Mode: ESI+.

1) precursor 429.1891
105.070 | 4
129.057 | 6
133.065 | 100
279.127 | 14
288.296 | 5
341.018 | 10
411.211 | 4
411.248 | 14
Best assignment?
Ion formula probably C24H29O7+. This ion alone may not settle the call. RT = 1068 s.
Peak formulas, by exact mass: 105.070 C8H9+; 133.065 C9H9O+

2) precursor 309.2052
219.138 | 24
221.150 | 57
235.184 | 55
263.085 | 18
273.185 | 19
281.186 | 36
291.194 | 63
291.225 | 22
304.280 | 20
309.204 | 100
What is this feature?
Ion formula probably C18H29O4+. This scan alone may not settle the call. RT = 1070 s

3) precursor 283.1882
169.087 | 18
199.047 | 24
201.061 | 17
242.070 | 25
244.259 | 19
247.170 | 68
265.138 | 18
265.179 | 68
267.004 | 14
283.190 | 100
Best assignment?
Ion formula probably C16H27O4+. This ion alone may not settle the call. RT = 1070 s.
Peak formulas, by exact mass: 169.087 C9H13O3+; 247.170 C16H23O2+; 265.179 C16H25O3+; 283.190 C16H27O4+ (precursor)

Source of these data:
Organism: Aspergillus sydowii
Instrument: TripleTOF 5600
Method: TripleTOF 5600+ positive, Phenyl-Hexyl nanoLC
Time: 4 days
Material: culture supernatant
Strain: EXF-12860
Treatment: 1 M NaCl (optimal)
Data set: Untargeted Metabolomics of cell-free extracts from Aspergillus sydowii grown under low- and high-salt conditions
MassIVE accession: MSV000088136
